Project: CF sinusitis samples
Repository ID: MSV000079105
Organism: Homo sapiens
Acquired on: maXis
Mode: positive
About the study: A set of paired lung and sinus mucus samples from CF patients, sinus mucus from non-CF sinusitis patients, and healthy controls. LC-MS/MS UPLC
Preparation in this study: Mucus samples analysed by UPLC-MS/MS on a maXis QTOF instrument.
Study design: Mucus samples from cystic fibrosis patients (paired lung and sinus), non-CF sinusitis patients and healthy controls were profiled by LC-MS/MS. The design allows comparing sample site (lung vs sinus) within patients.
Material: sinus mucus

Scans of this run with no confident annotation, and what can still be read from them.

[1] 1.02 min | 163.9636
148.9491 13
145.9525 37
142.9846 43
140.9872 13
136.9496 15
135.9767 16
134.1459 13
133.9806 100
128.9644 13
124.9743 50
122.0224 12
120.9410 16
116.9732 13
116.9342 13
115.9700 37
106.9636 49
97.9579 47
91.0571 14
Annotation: Likely inorganic or metal-containing ion.

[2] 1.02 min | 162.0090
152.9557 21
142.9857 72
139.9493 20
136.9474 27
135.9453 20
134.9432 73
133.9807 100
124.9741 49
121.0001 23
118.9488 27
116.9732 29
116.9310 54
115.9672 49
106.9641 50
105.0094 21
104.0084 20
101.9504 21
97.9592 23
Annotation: Likely inorganic or metal-containing ion.

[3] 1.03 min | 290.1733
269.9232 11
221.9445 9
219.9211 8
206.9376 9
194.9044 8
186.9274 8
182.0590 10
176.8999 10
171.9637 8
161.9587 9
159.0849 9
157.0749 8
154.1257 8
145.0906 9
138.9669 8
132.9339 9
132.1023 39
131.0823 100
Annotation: Ion formula probably C12H24N3O5+.
Chance of each structure for C12H23N3O5 [M+H]+: Ser-Ala-Leu, CC(C)CC(NC(=O)C(C)NC(=O)C(N)CO)C(=O)O 0.09 | Ser-Ala-Ile, CCC(C)C(NC(=O)C(C)NC(=O)C(N)CO)C(=O)O 0.05 | COC(=O)C(NC(=O)C(C)NC(=O)C(N)CO)C(C)C (in silico) 0.03 | other 0.83
Assigned peaks: 182.0590 C9H10O4+• | 132.1023 C6H14NO2+ | 131.0823 C5H11N2O2+

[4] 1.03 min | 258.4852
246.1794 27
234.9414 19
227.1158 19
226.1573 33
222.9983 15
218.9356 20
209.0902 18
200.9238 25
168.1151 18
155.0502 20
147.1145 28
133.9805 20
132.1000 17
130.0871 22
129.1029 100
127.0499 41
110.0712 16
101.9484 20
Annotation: No formula scored well. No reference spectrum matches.

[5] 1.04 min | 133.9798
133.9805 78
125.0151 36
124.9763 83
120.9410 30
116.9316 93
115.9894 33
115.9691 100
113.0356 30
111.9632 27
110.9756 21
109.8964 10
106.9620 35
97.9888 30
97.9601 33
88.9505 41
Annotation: Likely inorganic or metal-containing ion.

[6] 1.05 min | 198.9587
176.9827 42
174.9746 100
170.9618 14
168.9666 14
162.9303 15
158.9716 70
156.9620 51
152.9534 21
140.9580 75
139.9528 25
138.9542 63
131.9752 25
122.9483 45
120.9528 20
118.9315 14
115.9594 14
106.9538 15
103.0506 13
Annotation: Likely inorganic or metal-containing ion.

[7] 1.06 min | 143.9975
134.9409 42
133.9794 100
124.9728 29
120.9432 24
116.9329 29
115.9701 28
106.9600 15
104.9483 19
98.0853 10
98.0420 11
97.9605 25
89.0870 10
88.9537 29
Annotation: Likely inorganic or metal-containing ion.

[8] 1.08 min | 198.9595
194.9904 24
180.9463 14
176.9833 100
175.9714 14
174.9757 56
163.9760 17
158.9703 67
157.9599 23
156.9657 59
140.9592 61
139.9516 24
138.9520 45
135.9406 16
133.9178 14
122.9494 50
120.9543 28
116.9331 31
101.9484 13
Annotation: Likely inorganic or metal-containing ion.

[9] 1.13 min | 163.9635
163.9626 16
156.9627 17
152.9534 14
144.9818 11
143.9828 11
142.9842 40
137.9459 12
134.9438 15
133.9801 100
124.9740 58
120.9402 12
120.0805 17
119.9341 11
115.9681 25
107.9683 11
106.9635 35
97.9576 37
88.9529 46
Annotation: Likely inorganic or metal-containing ion.

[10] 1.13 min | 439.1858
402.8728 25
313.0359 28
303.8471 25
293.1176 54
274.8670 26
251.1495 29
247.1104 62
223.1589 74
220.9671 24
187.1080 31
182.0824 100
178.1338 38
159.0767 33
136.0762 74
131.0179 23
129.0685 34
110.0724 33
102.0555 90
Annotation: Ion formula probably C19H27N4O8+.

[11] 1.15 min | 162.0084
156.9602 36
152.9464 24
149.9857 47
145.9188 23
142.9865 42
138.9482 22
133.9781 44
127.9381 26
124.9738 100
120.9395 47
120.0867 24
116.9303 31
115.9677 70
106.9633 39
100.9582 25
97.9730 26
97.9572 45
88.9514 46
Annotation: Likely inorganic or metal-containing ion.

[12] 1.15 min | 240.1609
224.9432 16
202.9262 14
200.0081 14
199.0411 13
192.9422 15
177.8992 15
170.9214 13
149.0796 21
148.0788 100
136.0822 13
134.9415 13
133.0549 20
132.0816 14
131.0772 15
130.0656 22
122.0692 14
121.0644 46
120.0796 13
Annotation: Ion formula C13H22NO3+; adduct and structure open. Much of the strong signal is not assigned to this ion.

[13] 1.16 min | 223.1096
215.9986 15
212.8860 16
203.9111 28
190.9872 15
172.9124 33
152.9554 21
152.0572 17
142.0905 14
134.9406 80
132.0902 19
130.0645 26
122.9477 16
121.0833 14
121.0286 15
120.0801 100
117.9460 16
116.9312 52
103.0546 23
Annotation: Ion formula probably C11H15N2O3+. This scan alone may not settle the call. Much of the strong signal is not assigned to this ion.

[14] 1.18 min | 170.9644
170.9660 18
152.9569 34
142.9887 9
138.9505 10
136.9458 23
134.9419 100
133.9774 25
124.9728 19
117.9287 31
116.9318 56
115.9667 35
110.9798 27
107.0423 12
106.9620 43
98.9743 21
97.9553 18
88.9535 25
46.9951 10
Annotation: Likely inorganic or metal-containing ion.

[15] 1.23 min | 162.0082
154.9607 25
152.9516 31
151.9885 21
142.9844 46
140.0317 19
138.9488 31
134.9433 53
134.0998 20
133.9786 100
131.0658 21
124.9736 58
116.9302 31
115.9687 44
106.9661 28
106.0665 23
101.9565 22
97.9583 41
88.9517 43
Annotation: Likely inorganic or metal-containing ion.

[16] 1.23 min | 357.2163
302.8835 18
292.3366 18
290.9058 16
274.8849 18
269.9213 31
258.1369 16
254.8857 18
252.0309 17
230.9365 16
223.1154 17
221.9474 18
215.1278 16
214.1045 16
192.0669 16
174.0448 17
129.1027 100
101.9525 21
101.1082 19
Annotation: No formula scored well. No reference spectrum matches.

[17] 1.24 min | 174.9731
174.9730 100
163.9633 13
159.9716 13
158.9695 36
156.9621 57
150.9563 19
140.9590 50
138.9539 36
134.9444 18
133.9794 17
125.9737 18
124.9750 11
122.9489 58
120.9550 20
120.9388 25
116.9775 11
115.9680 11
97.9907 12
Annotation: Likely inorganic or metal-containing ion.

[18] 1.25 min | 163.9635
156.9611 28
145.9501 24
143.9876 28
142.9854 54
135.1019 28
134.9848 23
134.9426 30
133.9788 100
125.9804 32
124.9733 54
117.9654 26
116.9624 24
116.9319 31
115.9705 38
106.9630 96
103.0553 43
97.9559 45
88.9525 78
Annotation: Likely inorganic or metal-containing ion. This scan alone may not settle the call.

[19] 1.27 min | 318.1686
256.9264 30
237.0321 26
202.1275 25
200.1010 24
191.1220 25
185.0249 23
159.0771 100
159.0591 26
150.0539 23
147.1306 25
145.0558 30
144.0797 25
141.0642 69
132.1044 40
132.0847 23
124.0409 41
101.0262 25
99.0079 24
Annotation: Ion formula probably C13H24N3O6+. The call may need more than this one scan. Much of the strong signal is not assigned to this ion.

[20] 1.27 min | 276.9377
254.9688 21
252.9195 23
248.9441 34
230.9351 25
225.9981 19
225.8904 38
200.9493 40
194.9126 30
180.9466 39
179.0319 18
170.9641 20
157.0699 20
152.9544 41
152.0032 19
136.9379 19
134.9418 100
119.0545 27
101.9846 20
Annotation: Likely inorganic or metal-containing ion.

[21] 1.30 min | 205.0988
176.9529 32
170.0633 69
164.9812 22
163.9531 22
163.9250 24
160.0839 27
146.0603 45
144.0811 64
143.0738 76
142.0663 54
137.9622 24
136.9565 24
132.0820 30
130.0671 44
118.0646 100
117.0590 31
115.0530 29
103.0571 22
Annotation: Ion formula C11H13N2O2+; adduct and structure open. Much of the strong signal is not assigned to this ion.

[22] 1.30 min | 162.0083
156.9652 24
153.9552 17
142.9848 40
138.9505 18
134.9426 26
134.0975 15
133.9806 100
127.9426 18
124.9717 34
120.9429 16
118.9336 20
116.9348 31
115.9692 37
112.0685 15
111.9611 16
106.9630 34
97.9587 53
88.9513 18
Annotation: Likely inorganic or metal-containing ion.

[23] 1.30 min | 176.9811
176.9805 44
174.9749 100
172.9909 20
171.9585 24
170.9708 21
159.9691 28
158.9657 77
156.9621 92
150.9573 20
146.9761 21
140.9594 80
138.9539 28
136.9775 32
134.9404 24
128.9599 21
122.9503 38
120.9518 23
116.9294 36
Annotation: Likely inorganic or metal-containing ion.

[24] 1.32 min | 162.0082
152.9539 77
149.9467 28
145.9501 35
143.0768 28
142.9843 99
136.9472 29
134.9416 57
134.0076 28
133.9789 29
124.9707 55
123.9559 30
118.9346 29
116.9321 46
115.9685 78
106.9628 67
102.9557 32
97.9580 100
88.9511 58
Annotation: Likely inorganic or metal-containing ion.

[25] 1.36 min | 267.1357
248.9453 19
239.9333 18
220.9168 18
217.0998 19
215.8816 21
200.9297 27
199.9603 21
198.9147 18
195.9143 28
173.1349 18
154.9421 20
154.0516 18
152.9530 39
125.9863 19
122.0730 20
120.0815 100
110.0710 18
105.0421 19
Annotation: Ion formula probably C13H19N2O4+. This scan alone may not settle the call. Much of the strong signal is not assigned to this ion.
